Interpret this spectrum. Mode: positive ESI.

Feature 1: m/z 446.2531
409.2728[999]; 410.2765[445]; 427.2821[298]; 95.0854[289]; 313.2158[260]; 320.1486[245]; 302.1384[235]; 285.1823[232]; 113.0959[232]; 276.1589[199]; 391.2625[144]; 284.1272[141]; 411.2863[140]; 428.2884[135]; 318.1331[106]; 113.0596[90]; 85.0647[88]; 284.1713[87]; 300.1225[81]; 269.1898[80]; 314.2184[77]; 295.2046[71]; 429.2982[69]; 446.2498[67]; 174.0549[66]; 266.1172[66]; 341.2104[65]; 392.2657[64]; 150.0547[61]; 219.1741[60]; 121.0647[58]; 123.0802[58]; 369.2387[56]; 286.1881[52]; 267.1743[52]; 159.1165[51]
Composition C25H36NO6+; not identified further. A better scan would help confirm this. Retention 359 s.

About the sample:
Organism: Alternaria
Instrument: Q Exactive
Study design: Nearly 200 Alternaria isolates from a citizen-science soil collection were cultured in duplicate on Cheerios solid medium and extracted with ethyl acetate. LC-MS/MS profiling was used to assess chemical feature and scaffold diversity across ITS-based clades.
Time: 3 weeks
Extract: ethyl acetate
Material: fungal culture extract
Method: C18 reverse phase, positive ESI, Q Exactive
Project: Chemical and Genetic Fungal Diversity
